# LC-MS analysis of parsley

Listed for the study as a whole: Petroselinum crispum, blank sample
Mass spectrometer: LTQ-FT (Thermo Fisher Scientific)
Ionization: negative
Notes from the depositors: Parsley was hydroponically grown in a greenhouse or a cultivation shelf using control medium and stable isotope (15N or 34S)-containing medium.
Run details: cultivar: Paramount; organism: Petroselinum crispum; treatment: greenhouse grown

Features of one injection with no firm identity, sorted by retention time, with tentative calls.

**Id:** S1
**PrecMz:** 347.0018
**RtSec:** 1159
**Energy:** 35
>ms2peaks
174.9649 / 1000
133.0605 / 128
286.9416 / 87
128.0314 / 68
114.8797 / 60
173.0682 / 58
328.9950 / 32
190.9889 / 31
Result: Reads as inorganic or metal-containing ion. This scan alone may not settle the call. (p = 0.78)

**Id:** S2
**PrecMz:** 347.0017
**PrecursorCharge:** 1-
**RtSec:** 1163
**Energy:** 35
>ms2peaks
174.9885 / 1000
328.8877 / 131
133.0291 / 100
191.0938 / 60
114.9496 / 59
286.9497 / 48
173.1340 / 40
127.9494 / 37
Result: Reads as inorganic or metal-containing ion. This scan alone may not settle the call. (p = 0.78)

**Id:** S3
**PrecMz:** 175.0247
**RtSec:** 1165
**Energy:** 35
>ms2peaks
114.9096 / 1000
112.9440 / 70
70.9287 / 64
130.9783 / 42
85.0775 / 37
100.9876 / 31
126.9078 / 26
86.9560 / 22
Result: Ion formula probably C6H7O6-. Some main peaks are unassigned, so the spectrum may be mixed.

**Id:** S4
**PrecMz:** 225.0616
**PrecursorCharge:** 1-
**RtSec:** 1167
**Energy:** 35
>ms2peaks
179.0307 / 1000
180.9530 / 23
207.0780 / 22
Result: Ion formula probably C7H13O8-. This scan alone may not settle the call. Some main peaks are unassigned, so the spectrum may be mixed.

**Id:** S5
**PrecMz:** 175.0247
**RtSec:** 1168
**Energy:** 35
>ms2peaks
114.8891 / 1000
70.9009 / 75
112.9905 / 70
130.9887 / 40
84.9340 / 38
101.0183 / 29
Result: Ion formula probably C6H7O6-. This scan alone may not settle the call. Some main peaks are unassigned, so the spectrum may be mixed. The spectrum may be mixed.

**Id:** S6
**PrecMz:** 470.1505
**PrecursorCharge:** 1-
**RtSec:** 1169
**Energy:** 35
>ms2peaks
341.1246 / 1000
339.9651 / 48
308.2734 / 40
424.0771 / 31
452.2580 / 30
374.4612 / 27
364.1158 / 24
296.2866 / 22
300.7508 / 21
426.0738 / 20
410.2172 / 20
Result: Candidate ion formulas, none certain: C17H28NO14- 0.61. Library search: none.

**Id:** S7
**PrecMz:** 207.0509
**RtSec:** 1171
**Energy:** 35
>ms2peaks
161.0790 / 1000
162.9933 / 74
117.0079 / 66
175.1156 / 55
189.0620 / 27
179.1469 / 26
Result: Ion formula probably C7H11O7-. This scan alone may not settle the call. Some main peaks are unassigned, so the spectrum may be mixed. The spectrum may be mixed.

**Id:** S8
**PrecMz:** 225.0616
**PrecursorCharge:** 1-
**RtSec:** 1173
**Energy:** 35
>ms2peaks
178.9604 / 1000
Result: Ion formula probably C7H13O8-. This scan alone may not settle the call. Some main peaks are unassigned, so the spectrum may be mixed.

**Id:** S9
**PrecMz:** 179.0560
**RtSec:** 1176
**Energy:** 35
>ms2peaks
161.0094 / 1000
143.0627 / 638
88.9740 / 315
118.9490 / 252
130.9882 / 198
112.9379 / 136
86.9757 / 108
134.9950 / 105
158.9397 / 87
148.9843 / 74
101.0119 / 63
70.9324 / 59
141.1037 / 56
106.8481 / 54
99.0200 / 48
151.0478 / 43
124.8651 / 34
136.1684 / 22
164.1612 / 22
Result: Ion formula probably C6H11O6-. Some main peaks are unassigned, so the spectrum may be mixed.

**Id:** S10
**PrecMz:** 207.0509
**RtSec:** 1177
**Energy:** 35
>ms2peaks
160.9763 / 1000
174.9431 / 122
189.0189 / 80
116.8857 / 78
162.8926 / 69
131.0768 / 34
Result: Ion formula probably C7H11O7-. This scan alone may not settle the call. Some main peaks are unassigned, so the spectrum may be mixed.

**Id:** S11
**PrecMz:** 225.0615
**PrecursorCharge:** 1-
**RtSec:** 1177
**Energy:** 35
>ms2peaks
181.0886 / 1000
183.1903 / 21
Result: Ion formula probably C7H13O8-. This scan alone may not settle the call. Some main peaks are unassigned, so the spectrum may be mixed.

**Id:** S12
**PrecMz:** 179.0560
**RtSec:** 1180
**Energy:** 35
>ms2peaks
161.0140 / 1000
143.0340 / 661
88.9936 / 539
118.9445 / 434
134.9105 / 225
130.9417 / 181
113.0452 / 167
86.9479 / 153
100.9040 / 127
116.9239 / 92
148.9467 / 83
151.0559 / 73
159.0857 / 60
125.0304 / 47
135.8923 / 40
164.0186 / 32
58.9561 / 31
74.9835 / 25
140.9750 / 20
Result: Ion formula probably C6H11O6-. Some main peaks are unassigned, so the spectrum may be mixed.

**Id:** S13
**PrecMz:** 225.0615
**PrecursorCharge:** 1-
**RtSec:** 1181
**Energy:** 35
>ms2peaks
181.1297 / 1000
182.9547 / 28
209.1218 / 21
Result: Composition C7H13O8-; not identified further. This scan alone may not settle the call. Some main peaks are unassigned, so the spectrum may be mixed.

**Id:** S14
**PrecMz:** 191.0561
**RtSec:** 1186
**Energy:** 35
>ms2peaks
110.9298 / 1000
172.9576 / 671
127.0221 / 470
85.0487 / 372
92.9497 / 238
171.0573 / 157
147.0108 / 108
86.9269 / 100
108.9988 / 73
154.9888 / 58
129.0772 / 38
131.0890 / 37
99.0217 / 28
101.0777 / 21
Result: Ion formula probably C7H11O6-. This scan alone may not settle the call. Some main peaks are unassigned, so the spectrum may be mixed. The spectrum may be mixed.

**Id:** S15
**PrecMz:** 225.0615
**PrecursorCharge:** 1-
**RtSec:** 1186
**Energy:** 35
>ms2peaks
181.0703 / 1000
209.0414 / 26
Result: Composition C7H13O8-; not identified further. This scan alone may not settle the call.
